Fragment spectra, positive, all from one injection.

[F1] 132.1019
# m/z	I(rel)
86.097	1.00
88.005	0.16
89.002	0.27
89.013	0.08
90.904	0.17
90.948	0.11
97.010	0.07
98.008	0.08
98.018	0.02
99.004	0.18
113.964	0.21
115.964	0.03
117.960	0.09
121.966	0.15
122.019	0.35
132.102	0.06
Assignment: [M+H]+ of C6H13NO2; a weak lead is Leucine, CC(C)CC(N)C(=O)O or something close to it. Much of the strong signal is not assigned to this ion. Observed at 4.7 min.

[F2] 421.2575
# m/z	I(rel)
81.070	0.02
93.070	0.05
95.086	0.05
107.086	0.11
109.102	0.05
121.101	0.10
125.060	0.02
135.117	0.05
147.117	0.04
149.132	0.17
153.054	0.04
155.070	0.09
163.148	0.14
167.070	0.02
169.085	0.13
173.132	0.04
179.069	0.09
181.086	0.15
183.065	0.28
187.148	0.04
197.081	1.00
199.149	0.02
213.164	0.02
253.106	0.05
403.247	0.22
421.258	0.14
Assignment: Ion formula probably C24H37O6+. Observed at 4.7 min.
Peak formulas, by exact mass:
m/z 421.258 C24H37O6+ precursor
m/z 403.247 C24H35O5+ (H2O lost)
m/z 197.081 C10H13O4+
m/z 187.148 C14H19+
m/z 183.065 C9H11O4+
m/z 181.086 C10H13O3+
m/z 173.132 C13H17+
m/z 169.085 C9H13O3+
m/z 163.148 C12H19+
m/z 155.070 C8H11O3+
m/z 153.054 C8H9O3+
m/z 149.132 C11H17+
m/z 135.117 C10H15+
m/z 121.101 C9H13+
m/z 109.102 C8H13+
m/z 107.086 C8H11+
m/z 95.086 C7H11+
m/z 93.070 C7H9+

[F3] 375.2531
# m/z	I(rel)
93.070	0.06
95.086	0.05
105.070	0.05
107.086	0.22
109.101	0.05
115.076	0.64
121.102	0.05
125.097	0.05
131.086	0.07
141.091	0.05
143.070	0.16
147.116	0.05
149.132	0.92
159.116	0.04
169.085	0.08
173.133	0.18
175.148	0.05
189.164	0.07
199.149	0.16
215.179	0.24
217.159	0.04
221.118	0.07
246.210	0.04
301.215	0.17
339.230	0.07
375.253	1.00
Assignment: Ion formula probably C23H35O4+. Observed at 4.8 min.
Chance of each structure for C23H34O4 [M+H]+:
CC12C=CC3(CCC4C(C)(COC(=O)CC(=O)O)CCCC4(C)C3CC1)C2, p=0.07
C=CC1(C)CCC2C(=CCC3C(C)(COC(=O)CC(=O)O)CCCC23C)C1, p=0.07
Sarcotin J, COC(=O)C(O)CC(C)=CCCC(C)C=CC=C(C)CCCc1ccoc1, p=0.04
something else, p=0.82
Peak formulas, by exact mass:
m/z 375.253 C23H35O4+ precursor
m/z 221.118 C13H17O3+
m/z 217.159 C15H21O+
m/z 215.179 C16H23+
m/z 199.149 C15H19+
m/z 189.164 C14H21+
m/z 175.148 C13H19+
m/z 173.133 C13H17+
m/z 169.085 C9H13O3+
m/z 149.132 C11H17+
m/z 147.116 C11H15+
m/z 143.070 C7H11O3+
m/z 141.091 C8H13O2+
m/z 131.086 C10H11+
m/z 125.097 C8H13O+
m/z 121.102 C9H13+
m/z 115.076 C6H11O2+
m/z 109.101 C8H13+
m/z 107.086 C8H11+
m/z 105.070 C8H9+
m/z 95.086 C7H11+
m/z 93.070 C7H9+

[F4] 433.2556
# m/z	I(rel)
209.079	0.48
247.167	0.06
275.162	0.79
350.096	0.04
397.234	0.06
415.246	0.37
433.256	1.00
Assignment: Ion formula probably C23H38NaO6+. Observed at 4.8 min.
Peak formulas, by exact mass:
m/z 433.256 C23H38NaO6+ precursor
m/z 415.246 C23H36NaO5+ (H2O lost)
m/z 275.162 C15H24NaO3+
m/z 247.167 C14H24NaO2+
m/z 209.079 C9H14NaO4+

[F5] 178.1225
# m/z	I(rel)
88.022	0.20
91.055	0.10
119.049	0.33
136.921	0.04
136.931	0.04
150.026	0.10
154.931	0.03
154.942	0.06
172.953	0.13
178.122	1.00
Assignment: Composition C11H16NO+; not identified further. Observed at 4.8 min.

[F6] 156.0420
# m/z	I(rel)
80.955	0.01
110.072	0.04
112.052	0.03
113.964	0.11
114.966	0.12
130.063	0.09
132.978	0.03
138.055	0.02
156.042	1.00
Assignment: Mass differences fit CO2 to 112.052. Observed at 4.8 min.

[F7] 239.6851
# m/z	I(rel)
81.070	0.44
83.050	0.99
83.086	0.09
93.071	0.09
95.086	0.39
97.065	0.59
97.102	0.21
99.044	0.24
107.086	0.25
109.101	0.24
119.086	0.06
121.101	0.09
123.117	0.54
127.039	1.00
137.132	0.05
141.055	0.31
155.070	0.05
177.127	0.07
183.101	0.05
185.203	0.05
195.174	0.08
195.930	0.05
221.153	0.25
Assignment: Unassigned. Observed at 4.8 min.

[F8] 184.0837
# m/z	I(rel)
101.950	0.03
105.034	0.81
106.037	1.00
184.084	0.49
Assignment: Composition C13H11O+; not identified further. The selected precursor is its M+1 isotope peak. Observed at 4.9 min.

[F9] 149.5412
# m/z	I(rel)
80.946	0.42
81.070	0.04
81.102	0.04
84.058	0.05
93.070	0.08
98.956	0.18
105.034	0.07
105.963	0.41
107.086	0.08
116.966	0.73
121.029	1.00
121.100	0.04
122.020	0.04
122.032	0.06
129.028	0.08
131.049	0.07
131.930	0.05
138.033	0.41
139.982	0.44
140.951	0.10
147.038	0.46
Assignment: Unknown. Observed at 4.9 min.

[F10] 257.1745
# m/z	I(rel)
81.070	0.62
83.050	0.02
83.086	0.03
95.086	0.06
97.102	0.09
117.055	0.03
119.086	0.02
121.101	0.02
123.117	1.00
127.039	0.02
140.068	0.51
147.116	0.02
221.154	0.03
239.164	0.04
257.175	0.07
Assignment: C14H25O4+; most likely C14H24O4 as [M+H]+. No structure assigned. Observed at 5.0 min.
Peak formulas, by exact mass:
m/z 257.175 C14H25O4+ precursor
m/z 239.164 C14H23O3+ (H2O lost)
m/z 123.117 C9H15+
m/z 97.102 C7H13+
m/z 95.086 C7H11+
m/z 81.070 C6H9+

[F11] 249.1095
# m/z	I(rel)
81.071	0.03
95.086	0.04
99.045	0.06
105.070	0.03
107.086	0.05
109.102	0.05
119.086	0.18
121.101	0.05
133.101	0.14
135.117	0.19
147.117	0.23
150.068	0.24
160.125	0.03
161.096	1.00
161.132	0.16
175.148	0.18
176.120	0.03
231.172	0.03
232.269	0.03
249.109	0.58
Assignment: Ion formula probably C12H18NaO4+. This scan alone may not settle the call. Observed at 5.0 min.
Peak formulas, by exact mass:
m/z 249.109 C12H18NaO4+ precursor
m/z 161.096 C11H13O+ (CH5NaO3 lost)
m/z 150.068 C9H10O2+•
m/z 147.117 C11H15+
m/z 135.117 C10H15+
m/z 133.101 C10H13+
m/z 121.101 C9H13+
m/z 119.086 C9H11+
m/z 109.102 C8H13+
m/z 107.086 C8H11+
m/z 99.045 C5H7O2+
m/z 95.086 C7H11+

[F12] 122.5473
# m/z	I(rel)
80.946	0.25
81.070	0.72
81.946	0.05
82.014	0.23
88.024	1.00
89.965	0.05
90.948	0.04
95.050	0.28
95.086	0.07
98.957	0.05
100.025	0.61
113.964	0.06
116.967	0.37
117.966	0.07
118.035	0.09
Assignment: Not annotated. Observed at 5.0 min.

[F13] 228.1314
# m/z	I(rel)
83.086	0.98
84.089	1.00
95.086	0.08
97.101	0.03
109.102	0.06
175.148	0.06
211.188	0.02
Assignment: Not annotated. Observed at 5.0 min.

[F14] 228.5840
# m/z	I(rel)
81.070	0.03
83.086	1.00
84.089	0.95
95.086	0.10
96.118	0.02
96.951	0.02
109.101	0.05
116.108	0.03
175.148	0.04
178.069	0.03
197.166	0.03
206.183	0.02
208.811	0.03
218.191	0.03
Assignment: Not annotated. Observed at 5.0 min.

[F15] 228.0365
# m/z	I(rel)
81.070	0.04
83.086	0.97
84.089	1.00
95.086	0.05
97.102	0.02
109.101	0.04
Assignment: Not annotated. Observed at 5.1 min.

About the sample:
Species: Streptomyces albus
Acquired on: Q Exactive
Preparation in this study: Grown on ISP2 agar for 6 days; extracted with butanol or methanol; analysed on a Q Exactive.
Sample metadata: medium: ISP2 agar; strain: ATCC 21838; time: 6 days
Project: Streptomyces albus ATCC 21838
MassIVE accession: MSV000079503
